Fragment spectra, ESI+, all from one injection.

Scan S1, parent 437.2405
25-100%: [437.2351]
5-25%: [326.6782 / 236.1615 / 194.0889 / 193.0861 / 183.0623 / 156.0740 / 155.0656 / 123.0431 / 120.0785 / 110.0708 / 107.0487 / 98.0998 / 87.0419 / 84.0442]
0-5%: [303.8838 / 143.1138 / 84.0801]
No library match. No confident formula. Fragments with one fitting formula: 110.0708 C5H8N3+, 107.0487 C7H7O+, 84.0801 C5H10N+, 84.0442 C4H6NO+. It comes off at 179 s.

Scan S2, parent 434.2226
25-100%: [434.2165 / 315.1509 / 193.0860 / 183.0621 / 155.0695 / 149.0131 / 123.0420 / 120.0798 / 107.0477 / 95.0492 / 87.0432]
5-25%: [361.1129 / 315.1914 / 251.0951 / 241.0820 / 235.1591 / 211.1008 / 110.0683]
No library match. No confident formula. Fragments with one fitting formula: 155.0695 C8H11O3+, 120.0798 C8H10N+, 95.0492 C6H7O+, 87.0432 C4H7O2+. It comes off at 179 s.

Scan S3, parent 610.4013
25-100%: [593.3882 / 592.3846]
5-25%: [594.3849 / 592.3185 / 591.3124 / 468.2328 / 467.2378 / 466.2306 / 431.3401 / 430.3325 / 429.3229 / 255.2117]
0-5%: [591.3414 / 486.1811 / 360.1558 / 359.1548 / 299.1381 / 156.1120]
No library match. No confident formula. Mass differences fit H2O to 592.3846, C6H12O6 to 430.3325. It comes off at 240 s.

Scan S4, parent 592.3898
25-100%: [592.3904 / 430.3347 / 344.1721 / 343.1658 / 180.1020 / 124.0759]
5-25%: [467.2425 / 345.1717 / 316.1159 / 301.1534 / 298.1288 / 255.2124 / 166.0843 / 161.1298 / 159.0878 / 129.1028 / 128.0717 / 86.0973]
Tentative composition C33H54NO8+. This spectrum alone may not be enough to confirm it. It comes off at 241 s.

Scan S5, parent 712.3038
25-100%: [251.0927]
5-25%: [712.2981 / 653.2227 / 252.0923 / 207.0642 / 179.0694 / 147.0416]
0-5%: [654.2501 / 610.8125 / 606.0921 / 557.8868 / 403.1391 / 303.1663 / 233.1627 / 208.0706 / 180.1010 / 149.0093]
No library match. No confident formula. It comes off at 248 s.

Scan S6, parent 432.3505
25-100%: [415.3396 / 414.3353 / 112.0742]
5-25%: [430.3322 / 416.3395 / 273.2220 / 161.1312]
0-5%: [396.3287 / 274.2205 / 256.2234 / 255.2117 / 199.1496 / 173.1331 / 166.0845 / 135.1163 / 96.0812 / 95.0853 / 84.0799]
Ion formula C27H46NO3+; adduct and structure open. A better scan would help confirm this. (p = 0.93). It comes off at 269 s.
Fragment ions: 161.1312 = C12H17+; 414.3353 = C27H44NO2+ loss of H2O

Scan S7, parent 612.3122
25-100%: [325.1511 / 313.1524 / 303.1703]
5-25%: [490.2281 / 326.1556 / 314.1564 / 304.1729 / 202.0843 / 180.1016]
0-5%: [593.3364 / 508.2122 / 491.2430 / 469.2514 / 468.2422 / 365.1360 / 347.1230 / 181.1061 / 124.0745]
Tentative composition C36H42N3O6+. This ion alone may not settle the call. (p = 0.65). It comes off at 322 s.
Fragment ions: 180.1016 = C10H14NO2+; 303.1703 = C17H23N2O3+; 313.1524 = C18H21N2O3+; 325.1511 = C16H23NO6+•

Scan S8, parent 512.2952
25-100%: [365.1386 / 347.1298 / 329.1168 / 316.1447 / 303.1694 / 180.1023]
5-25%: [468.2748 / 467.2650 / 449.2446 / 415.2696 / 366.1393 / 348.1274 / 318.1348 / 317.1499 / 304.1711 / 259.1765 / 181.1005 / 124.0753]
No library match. No confident formula. Fragments with one fitting formula: 124.0753 C7H10NO+. It comes off at 322 s.

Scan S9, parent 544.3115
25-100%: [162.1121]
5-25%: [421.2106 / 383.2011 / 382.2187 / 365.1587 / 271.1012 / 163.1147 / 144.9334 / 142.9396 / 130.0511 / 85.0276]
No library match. No confident formula. Fragments with one fitting formula: 162.1121 C7H16NO3+, 85.0276 C4H5O2+. It comes off at 325 s.

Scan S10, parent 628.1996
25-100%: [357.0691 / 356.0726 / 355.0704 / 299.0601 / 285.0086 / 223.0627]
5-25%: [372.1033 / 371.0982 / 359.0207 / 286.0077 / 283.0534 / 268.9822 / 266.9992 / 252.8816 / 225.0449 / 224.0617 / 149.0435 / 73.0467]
Reads as siloxane background ion. (p = 0.95). It comes off at 539 s.

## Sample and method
Source: Homo sapiens
Acquired on: maXis
Preparation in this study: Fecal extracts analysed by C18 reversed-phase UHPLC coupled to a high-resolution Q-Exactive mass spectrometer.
Clinical group: Crohn's disease
Material: feces
Title: IBD Severity Part 2 Human Samples
Accession: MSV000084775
